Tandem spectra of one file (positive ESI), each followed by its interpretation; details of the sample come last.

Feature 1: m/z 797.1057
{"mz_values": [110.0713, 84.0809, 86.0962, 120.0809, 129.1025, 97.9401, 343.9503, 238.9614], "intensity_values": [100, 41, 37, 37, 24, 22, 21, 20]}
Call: By mass alone: 129.1025 C6H13N2O+, 120.0809 C8H10N+, 110.0713 C5H8N3+, 86.0962 C5H12N+, 84.0809 C5H10N+. No confident formula. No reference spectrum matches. The spectrum may be mixed. tR 700 s. Collision energy 50.

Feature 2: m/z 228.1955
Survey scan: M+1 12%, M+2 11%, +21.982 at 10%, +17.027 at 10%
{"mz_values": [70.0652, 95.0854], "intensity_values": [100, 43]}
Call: Composition C13H26NO2+; not identified further. A better scan would help confirm this. tR 700 s. Collision energy 50.
Assigned peaks: 95.0854: C7H11+ (C6H15NO2 lost) | 70.0652: C4H8N+ (C9H18O2 lost)

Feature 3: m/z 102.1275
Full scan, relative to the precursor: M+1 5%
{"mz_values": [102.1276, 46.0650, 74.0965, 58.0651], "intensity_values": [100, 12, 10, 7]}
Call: Likely Triethylamine, CCN(CC)CC (C6H15N, [M+H]+). Class: Organonitrogen compounds. tR 701 s. Collision energy 50.
Assigned peaks: 102.1276: precursor | 74.0965: C4H12N+ (C2H4 lost) | 58.0651: C3H8N+ (C3H8 lost) | 46.0650: C2H8N+ (C4H8 lost)
Chance of each structure for C6H15N [M+H]+: Triethylamine, CCN(CC)CC (71%) | not listed (29%)

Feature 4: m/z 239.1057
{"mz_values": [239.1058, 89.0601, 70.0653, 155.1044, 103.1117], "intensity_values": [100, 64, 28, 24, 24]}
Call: Ion formula probably C8H19N2O4S+. The spectrum may be mixed. tR 701 s. Collision energy 50.
Assigned peaks: 239.1058: precursor | 103.1117: C6H15O+ (C2H4N2O3S lost) | 89.0601: C4H9O2+ (C4H10N2O2S lost) | 70.0653: C4H8N+ (C4H11NO4S lost)
Chance of each structure for C8H18N2O4S [M+H]+: 4-(2-Hydroxyethyl)-1-piperazineethanesulfonic acid, O=S(=O)(O)CCN1CCN(CCO)CC1 (42%) | not listed (58%)

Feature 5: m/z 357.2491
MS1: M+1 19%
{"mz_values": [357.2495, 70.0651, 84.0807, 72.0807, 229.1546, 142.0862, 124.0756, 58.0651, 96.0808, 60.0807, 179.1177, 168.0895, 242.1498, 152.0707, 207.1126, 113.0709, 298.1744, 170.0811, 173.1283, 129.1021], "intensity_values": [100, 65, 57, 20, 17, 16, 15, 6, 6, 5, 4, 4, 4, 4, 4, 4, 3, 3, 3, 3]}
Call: Ion formula probably C17H33N4O4+. A better scan would help confirm this. tR 702 s. Collision energy 50.
Assigned peaks: 357.2495: precursor | 242.1498: C11H20N3O3+ (C6H13NO lost) | 229.1546: C11H21N2O3+ (C6H12N2O lost) | 179.1177: C10H15N2O+ (C7H18N2O3 lost) | 173.1283: C8H17N2O2+ (C9H16N2O2 lost) | 170.0811: C8H12NO3+ (C9H21N3O lost) | 152.0707: C8H10NO2+ | 142.0862: C7H12NO2+ | 129.1021: C6H13N2O+ | 124.0756: C7H10NO+ | 113.0709: C5H9N2O+ | 96.0808: C6H10N+ | 84.0807: C5H10N+ | 72.0807: C4H10N+ | 70.0651: C4H8N+ | 60.0807: C3H10N+ | 58.0651: C3H8N+

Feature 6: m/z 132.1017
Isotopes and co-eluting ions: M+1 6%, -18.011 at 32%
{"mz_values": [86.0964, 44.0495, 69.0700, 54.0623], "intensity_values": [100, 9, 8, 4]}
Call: [M+H]+ of C6H13NO2; probably Leucine, CC(C)CC(N)C(=O)O or a near isomer. Class: Carboxylic acids and derivatives. tR 703 s. Collision energy 50.
Assigned peaks: 86.0964: C5H12N+ (CH2O2 lost) | 69.0700: C5H9+ (CH5NO2 lost) | 44.0495: C2H6N+ (C4H8O2 lost)
Chance of each structure for C6H13NO2 [M+H]+: Leucine, CC(C)CC(N)C(=O)O (82%) | not listed (18%)

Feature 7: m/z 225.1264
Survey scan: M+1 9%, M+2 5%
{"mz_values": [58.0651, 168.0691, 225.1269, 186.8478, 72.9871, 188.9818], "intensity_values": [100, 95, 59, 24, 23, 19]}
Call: Ion formula probably C8H21N2O3S+. tR 703 s. Collision energy 50.
Assigned peaks: 225.1269: precursor | 168.0691: C5H14NO3S+ (C3H7N lost) | 58.0651: C3H8N+ (C5H13NO3S lost)

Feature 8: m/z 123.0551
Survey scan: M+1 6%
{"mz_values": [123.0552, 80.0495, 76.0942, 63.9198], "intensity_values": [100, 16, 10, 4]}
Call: Ion C6H7N2O+, likely [M+H]+ of C6H6N2O; structure open. tR 703 s. Collision energy 50.
Assigned peaks: 123.0552: precursor | 80.0495: C5H6N+ (HNCO lost)
Chance of each structure for C6H6N2O [M+H]+: Nicotinamide, NC(=O)c1cccnc1 (43%) | 4H-pyrrolo[1,2-e][1,2,5]oxadiazine, C1=NOc2cccn2C1 (15%) | Isonicotinamide, NC(=O)c1ccncc1 (9%) | not listed (33%)

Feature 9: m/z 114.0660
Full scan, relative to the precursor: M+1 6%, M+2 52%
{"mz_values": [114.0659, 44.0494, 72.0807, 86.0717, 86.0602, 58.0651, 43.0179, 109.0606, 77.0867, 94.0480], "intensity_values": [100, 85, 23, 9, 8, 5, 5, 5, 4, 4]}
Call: Likely Creatinine, CN1CC(=O)NC1=N (C4H7N3O, [M+H]+). Class: Carboxylic acids and derivatives. tR 704 s. Collision energy 50.
Assigned peaks: 114.0659: precursor | 86.0717: C3H8N3+ (CO lost) | 58.0651: C3H8N+ (CN2O lost) | 44.0494: C2H6N+ (C2H2N2O lost) | 43.0179: C2H3O+ (C2H5N3 lost)
Chance of each structure for C4H7N3O [M+H]+: Creatinine, CN1CC(=O)NC1=N (87%) | not listed (13%)

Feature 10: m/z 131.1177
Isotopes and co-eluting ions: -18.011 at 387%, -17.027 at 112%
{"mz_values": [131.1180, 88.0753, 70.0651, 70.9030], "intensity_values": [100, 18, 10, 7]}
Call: Ion C6H15N2O+, likely [M+H]+ of C6H14N2O; structure open. tR 704 s. Collision energy 50.
Assigned peaks: 131.1180: precursor | 88.0753: C4H10NO+ (C2H5N lost) | 70.0651: C4H8N+ (C2H7NO lost)
Chance of each structure for C6H14N2O [M+H]+: 1-Piperazineethanol, OCCN1CCNCC1 (15%) | not listed (85%)

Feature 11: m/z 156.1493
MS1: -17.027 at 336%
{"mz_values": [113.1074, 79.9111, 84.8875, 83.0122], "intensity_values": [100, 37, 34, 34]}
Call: Ion C8H18N3+, likely [M+H]+ of C8H17N3; structure open. Much of the strong signal is not assigned to this ion. tR 704 s. Collision energy 50.

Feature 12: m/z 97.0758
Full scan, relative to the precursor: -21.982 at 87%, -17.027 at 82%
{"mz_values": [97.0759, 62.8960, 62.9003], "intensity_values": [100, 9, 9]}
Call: Ion formula probably C5H9N2+. A better scan would help confirm this. tR 704 s. Collision energy 50.

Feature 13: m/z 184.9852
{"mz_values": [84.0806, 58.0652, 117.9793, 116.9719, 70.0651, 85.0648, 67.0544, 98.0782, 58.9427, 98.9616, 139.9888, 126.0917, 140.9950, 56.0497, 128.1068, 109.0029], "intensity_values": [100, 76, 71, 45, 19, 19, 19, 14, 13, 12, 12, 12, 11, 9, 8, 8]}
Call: Reads as inorganic or metal-containing ion. A better scan would help confirm this. The spectrum may be mixed. tR 704 s. Collision energy 50.

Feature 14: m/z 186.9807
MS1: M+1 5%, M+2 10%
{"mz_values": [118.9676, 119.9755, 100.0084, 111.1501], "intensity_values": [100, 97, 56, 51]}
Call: Reads as inorganic or metal-containing ion. A better scan would help confirm this. tR 705 s. Collision energy 50.

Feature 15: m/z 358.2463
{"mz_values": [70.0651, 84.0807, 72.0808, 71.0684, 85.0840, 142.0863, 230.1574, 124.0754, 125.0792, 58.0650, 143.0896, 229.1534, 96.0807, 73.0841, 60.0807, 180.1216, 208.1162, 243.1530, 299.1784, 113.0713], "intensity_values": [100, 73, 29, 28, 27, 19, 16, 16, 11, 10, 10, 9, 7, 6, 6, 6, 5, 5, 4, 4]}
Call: By mass alone: 142.0863 C7H12NO2+, 124.0754 C7H10NO+, 96.0807 C6H10N+, 84.0807 C5H10N+, 72.0808 C4H10N+, 70.0651 C4H8N+, 60.0807 C3H10N+, 58.0650 C3H8N+. No confident formula. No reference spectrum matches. The spectrum may be mixed. tR 705 s. Collision energy 50.

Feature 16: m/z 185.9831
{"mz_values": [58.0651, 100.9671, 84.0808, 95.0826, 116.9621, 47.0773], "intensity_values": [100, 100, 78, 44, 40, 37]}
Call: Reads as inorganic or metal-containing ion. A better scan would help confirm this. The spectrum may be mixed. tR 705 s. Collision energy 50.

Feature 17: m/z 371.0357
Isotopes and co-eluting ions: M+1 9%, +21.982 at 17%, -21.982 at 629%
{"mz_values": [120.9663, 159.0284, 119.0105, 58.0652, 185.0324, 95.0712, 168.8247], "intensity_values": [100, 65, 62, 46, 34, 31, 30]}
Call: Composition C10H13N4NaO8P+; not identified further. tR 705 s. Collision energy 50.
Assigned peaks: 119.0105: C5H4NaO2+ | 58.0652: C3H8N+

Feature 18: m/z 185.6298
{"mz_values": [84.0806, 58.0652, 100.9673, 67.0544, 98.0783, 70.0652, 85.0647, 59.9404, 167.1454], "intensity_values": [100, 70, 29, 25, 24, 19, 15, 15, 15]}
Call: No confident formula. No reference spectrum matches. The spectrum may be mixed. tR 706 s. Collision energy 50.

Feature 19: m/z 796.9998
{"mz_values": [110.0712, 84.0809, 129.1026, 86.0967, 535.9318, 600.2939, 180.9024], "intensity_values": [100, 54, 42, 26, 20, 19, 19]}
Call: By mass alone: 129.1026 C6H13N2O+, 110.0712 C5H8N3+, 86.0967 C5H12N+, 84.0809 C5H10N+. No confident formula. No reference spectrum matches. The spectrum may be mixed. tR 706 s. Collision energy 50.

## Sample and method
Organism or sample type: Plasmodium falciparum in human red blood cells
Mass spectrometer: Thermo Orbitrap Exploris 240
Dose: 41 µM
Health: infected
Strain: PfD7-GFP
Material: red blood cells
Time: 12 h
Sample: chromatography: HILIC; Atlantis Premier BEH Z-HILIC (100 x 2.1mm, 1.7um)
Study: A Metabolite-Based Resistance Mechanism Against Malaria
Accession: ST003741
